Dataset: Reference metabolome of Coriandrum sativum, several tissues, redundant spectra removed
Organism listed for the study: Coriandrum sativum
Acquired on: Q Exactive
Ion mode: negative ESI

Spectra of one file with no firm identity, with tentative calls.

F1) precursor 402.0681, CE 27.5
59.0138 6 C2H3O2-
61.9883 37
133.0298 5 C8H5O2-
177.0195 100 C9H5O4-
178.0229 6
339.0721 33
342.1122 5
Assignment: Best ion formula, uncertain: C15H16NO12-.

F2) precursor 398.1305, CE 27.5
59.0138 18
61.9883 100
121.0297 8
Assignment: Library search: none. Formula candidates: C14H24NO12- 0.73; C15H28NO7S2- 0.12. Under C14H24NO12-: main product ions: 121.0297 C7H5O2-, 59.0138 C2H3O2-.

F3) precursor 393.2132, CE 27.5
59.0138 100 C2H3O2-
61.9883 5
161.0454 5 C6H9O5-
171.1392 83 C10H19O2-
172.1425 5
Assignment: Best ion formula, uncertain: C18H33O9-.
Chance of each structure for C16H30O7 [M+CH3COO]-: 0.16 [(2R,3R,5S,6R)-2,3,4,5,6-pentahydroxycyclohexyl] decanoate, CCCCCCCCCC(=O)OC1C(O)C(O)C(O)C(O)C1O; 0.04 CCCCCCCCCC(=O)OCC1(O)OCC(O)C(O)C1O; 0.80 other
